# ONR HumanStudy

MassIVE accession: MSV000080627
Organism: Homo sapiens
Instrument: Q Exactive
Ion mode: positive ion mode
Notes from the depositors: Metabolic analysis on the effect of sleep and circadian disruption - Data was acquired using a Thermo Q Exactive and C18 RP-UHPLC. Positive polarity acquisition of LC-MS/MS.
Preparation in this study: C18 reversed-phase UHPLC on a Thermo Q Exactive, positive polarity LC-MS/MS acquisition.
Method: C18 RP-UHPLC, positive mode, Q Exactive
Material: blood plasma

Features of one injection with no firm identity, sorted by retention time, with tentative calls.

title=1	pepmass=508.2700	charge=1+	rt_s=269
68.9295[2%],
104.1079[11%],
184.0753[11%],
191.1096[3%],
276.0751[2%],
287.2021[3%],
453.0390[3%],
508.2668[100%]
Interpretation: By mass alone: 104.1079 C5H14NO+. Possible markers: 104.1079 (choline). Tentative formulas, best first: C25H43NNaO6S+, score 0.12. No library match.

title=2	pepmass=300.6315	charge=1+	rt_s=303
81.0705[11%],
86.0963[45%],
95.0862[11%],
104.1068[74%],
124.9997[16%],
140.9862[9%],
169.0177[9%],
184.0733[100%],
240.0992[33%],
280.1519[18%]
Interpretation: By mass alone: 95.0862 C7H11+, 86.0963 C5H12N+, 81.0705 C6H9+. No formula scored well. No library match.

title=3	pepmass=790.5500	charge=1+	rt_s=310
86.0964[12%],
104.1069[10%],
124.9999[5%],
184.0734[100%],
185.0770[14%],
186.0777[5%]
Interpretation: Tentatively the lipid PS 36:2 (C42H78NO10P, [M+H]+). What was isolated is the M+2 isotope of that ion. (p = 0.66)

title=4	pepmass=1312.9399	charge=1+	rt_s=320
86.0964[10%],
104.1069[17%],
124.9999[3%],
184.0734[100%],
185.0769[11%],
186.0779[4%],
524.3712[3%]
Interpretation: By mass alone: 104.1069 C5H14NO+, 86.0964 C5H12N+. Possible markers: 104.1069 (choline). No formula scored well. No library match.

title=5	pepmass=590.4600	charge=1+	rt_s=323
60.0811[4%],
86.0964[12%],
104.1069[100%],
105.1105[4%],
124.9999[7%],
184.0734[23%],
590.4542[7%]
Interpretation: By mass alone: 104.1069 C5H14NO+, 86.0964 C5H12N+. Possible markers: 104.1069 (choline). Tentative formulas, best first: C32H64NO8+, score 0.15. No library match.

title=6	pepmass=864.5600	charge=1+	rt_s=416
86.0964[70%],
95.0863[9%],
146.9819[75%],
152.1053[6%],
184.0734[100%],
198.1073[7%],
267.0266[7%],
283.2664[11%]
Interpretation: By mass alone: 95.0863 C7H11+, 86.0964 C5H12N+. No formula scored well. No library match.

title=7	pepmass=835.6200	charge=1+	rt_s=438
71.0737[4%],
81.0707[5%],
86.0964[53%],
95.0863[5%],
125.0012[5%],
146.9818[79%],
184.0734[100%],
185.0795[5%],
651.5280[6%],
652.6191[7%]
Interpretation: By mass alone: 86.0964 C5H12N+, 81.0707 C6H9+. No formula scored well. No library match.

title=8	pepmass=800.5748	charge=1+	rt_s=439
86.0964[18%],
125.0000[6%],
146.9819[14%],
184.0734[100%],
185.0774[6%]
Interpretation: Best ion formula, uncertain: C44H83NO9P+. Likely class: Glycerophospholipids. (p = 0.88).
Peaks: 86.0964 C5H12N+ | 125.0000 C2H6O4P+ | 184.0734 C5H15NO4P+

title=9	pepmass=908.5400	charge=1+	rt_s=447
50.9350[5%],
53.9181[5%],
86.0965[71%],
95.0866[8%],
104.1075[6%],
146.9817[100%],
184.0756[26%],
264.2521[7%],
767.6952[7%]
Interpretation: By mass alone: 104.1075 C5H14NO+, 86.0965 C5H12N+. No formula scored well. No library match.
